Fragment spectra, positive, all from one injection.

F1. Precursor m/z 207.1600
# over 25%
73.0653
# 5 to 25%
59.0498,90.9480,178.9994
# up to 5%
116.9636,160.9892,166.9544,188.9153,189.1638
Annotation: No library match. No formula scored well. Fragments with one fitting formula: 73.0653 C4H9O+, 59.0498 C3H7O+. Eluted at 6.6 min.

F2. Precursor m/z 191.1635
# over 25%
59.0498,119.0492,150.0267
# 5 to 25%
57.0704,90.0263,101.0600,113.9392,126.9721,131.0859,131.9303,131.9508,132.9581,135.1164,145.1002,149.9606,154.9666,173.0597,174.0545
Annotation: Ion C10H23O3+, likely [M+H]+ of C10H22O3; structure open. Some main peaks are unassigned, so the spectrum may be mixed. Eluted at 6.3 min.

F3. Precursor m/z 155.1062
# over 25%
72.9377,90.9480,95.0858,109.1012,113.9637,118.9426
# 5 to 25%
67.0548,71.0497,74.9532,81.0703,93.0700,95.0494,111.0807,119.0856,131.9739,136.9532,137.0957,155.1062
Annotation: Ion C9H15O2+, likely [M+H]+ of C9H14O2; structure open. Some main peaks are unassigned, so the spectrum may be mixed. Eluted at 6.3 min.

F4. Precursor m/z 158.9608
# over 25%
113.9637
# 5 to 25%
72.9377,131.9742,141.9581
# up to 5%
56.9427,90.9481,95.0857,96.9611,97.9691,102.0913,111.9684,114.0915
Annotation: Likely inorganic or metal-containing ion. Eluted at 6.6 min.

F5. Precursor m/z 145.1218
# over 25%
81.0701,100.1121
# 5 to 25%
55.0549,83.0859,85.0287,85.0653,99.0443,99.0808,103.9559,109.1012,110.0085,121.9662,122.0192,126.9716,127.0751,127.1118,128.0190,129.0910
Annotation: Ion C8H17O2+, likely [M+H]+ of C8H16O2; structure open. Some main peaks are unassigned, so the spectrum may be mixed. Eluted at 6.5 min.

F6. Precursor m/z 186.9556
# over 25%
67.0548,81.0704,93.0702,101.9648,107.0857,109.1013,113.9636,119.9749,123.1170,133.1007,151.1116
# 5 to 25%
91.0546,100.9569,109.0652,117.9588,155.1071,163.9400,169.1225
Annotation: Likely inorganic or metal-containing ion. Eluted at 6.4 min.

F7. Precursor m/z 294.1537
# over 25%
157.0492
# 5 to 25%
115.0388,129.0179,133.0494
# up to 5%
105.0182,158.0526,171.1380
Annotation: [M+NH4]+ of C12H20O7, probably Triethyl citrate, CCOC(=O)CC(O)(CC(=O)OCC)C(=O)OCC. Likely class: Carboxylic acids and derivatives. Eluted at 6.3 min.
Annotated peaks: 157.0492 C7H9O4+; 133.0494 C5H9O4+; 129.0179 C5H5O4+; 115.0388 C5H7O3+
Ranked candidates for C12H20O7 [M+NH4]+: Triethyl citrate, CCOC(=O)CC(O)(CC(=O)OCC)C(=O)OCC 0.88; not listed 0.12

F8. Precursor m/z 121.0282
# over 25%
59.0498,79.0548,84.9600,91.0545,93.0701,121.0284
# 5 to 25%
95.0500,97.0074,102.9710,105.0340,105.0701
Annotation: Best ion formula, uncertain: C7H5O2+. A better scan would help confirm this. Some main peaks are unassigned, so the spectrum may be mixed. Eluted at 6.4 min.

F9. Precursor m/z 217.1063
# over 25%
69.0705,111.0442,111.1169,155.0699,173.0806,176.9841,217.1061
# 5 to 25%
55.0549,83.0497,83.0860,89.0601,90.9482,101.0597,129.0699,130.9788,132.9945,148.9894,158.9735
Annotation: Ion C10H17O5+, likely [M+H]+ of C10H16O5; structure open. Eluted at 6.4 min.
Annotated peaks: 217.1061 C10H17O5+ precursor; 173.0806 C8H13O4+ (C2H4O lost); 155.0699 C8H11O3+ (C2H6O2 lost); 111.1169 C8H15+; 111.0442 C6H7O2+; 101.0597 C5H9O2+; 89.0601 C4H9O2+; 83.0860 C6H11+; 83.0497 C5H7O+; 69.0705 C5H9+; 55.0549 C4H7+
Ranked candidates: Lactone G (AA-DEG), O=C1CCCCC(=O)OCCOCCO1 as [M+H]+ 0.30; bis(2-hydroxyethyl) hexanedioate, O=C(CCCCC(=O)OCCO)OCCO as [M+H-H2O]+ 0.10; 6-[2-(2-hydroxyethoxy)ethoxy]-6-oxohexanoic acid, O=C(O)CCCCC(=O)OCCOCCO as [M+H-H2O]+ 0.03; not listed 0.57

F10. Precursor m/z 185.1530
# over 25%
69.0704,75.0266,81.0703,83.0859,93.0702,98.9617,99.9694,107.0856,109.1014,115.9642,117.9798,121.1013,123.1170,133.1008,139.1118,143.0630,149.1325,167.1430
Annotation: Ion C11H21O2+, likely [M+H]+ of C11H20O2; structure open. Eluted at 6.3 min.
Annotated peaks: 167.1430 C11H19O+ (H2O lost); 149.1325 C11H17+ (2 H2O lost); 139.1118 C9H15O+ (C2H6O lost); 133.1008 C10H13+ (CH8O2 lost); 123.1170 C9H15+ (C2H6O2 lost); 121.1013 C9H13+ (C2H8O2 lost); 109.1014 C8H13+ (C3H8O2 lost); 107.0856 C8H11+ (C3H10O2 lost); 93.0702 C7H9+ (C4H12O2 lost); 83.0859 C6H11+; 81.0703 C6H9+; 69.0704 C5H9+

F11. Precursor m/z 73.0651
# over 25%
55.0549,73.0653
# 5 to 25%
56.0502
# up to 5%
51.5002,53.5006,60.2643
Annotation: Ion C4H9O+, likely [M+H]+ of C4H8O; structure open. Eluted at 6.4 min.
Annotated peaks: 73.0653 C4H9O+ precursor; 55.0549 C4H7+ (H2O lost)
Ranked candidates for C4H8O [M+H]+: 2-methylpropanal, CC(C)C=O 0.24; Butanone, CCC(C)=O 0.16; Butanal, CCCC=O 0.14; not listed 0.46

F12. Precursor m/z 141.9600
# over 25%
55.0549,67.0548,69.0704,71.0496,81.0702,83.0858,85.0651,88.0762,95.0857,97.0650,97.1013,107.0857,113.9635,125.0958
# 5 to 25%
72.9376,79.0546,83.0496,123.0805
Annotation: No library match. No formula scored well. Eluted at 6.3 min.

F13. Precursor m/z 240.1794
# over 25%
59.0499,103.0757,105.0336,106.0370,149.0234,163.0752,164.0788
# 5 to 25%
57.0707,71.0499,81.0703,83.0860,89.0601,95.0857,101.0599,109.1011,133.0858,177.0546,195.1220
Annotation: The ion is C10H26NO5+. Eluted at 6.5 min.

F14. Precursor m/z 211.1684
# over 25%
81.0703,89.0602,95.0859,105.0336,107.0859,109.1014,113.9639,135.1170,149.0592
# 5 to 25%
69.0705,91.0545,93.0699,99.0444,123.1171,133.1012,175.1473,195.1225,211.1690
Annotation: Ion C13H23O2+, likely [M+H]+ of C13H22O2; structure open. Eluted at 6.5 min.
Annotated peaks: 211.1690 C13H23O2+ precursor; 175.1473 C13H19+ (2 H2O lost); 135.1170 C10H15+ (C3H8O2 lost); 133.1012 C10H13+ (C3H10O2 lost); 123.1171 C9H15+ (C4H8O2 lost); 109.1014 C8H13+; 107.0859 C8H11+; 99.0444 C5H7O2+; 95.0859 C7H11+; 93.0699 C7H9+; 91.0545 C7H7+; 81.0703 C6H9+; 69.0705 C5H9+

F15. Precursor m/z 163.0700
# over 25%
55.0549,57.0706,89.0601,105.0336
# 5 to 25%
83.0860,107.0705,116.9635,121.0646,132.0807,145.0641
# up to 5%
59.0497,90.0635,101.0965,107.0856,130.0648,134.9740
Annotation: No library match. No formula scored well. Fragments with one fitting formula: 107.0705 C4H11O3+, 89.0601 C4H9O2+. Eluted at 6.4 min.

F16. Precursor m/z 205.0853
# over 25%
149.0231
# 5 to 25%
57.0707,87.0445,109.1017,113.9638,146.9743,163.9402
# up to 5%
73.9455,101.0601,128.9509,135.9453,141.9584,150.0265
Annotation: [M+H-H2O]+ of C12H14O4; best candidate, uncertain: Monobutyl phthalate, CCCCOC(=O)c1ccccc1C(=O)O. Eluted at 6.5 min.
Annotated peaks: 149.0231 C8H5O3+ (C4H8 lost); 87.0445 C4H7O2+; 57.0707 C4H9+
Ranked candidates for C12H14O4 [M+H-H2O]+: Monobutyl phthalate, CCCCOC(=O)c1ccccc1C(=O)O 0.64; not listed 0.36

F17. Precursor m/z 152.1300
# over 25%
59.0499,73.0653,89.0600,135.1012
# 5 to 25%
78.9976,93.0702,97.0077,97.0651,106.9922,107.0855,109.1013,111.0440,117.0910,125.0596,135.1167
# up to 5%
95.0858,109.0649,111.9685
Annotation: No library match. No formula scored well. Fragments with one fitting formula: 109.1013 C8H13+, 107.0855 C8H11+, 93.0702 C7H9+. Eluted at 6.5 min.

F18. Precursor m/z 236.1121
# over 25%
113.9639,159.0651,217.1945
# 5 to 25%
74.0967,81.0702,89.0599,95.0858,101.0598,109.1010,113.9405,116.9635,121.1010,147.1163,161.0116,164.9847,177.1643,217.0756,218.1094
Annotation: [M+NH4]+ of C9H14O6; best candidate, uncertain: triacetin, CC(=O)OCC(COC(C)=O)OC(C)=O. Eluted at 6.3 min.
Annotated peaks: 159.0651 C7H11O4+ (C2H7NO2 lost); 109.1010 C8H13+; 101.0598 C5H9O2+; 95.0858 C7H11+; 89.0599 C4H9O2+; 81.0702 C6H9+
Ranked candidates for C9H14O6 [M+NH4]+: triacetin, CC(=O)OCC(COC(C)=O)OC(C)=O 0.51; 1,1-diacetyloxypropan-2-yl acetate, CC(=O)OC(C)C(OC(C)=O)OC(C)=O 0.15; not listed 0.34

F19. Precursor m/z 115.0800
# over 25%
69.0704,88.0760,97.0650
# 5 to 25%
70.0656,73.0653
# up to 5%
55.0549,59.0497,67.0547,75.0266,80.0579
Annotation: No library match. No formula scored well. Eluted at 6.4 min.

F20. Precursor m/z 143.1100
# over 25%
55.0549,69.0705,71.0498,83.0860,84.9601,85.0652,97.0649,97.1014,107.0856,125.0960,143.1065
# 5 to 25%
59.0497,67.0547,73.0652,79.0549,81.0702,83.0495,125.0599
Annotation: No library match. No formula scored well. Eluted at 6.4 min.

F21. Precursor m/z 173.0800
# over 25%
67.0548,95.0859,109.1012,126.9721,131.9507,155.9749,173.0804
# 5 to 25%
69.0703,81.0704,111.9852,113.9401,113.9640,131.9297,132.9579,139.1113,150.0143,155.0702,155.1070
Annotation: Best ion formula, uncertain: C8H13O4+. Eluted at 6.4 min.

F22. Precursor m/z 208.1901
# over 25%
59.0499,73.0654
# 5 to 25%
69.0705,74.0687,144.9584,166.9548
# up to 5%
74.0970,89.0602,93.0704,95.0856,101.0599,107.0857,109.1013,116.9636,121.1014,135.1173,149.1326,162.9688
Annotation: Ion C10H26NO3+, likely [M+NH4]+ of C10H22O3; structure open. Eluted at 6.4 min.
Annotated peaks: 109.1013 C8H13+ (C2H13NO3 lost); 101.0599 C5H9O2+; 73.0654 C4H9O+; 69.0705 C5H9+; 59.0499 C3H7O+

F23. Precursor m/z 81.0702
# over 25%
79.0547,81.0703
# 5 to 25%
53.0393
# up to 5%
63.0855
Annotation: The ion is C6H9+. A better scan would help confirm this. Eluted at 6.3 min.

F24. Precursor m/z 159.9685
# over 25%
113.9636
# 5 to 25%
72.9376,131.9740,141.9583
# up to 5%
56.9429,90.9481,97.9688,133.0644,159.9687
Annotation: Likely inorganic or metal-containing ion. Eluted at 6.6 min.

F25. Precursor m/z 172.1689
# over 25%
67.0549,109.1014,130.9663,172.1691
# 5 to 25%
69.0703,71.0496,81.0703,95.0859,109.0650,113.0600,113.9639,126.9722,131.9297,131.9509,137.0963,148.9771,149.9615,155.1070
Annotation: Best ion formula, uncertain: C10H22NO+. Eluted at 6.3 min.

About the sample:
Organisms in the study include: Bacteria, Fungi
Mass spectrometer: Q Exactive Plus
Material: building material coupon swab
Setting: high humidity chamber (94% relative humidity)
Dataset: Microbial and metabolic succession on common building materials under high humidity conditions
Keywords: metabolomics, built environment
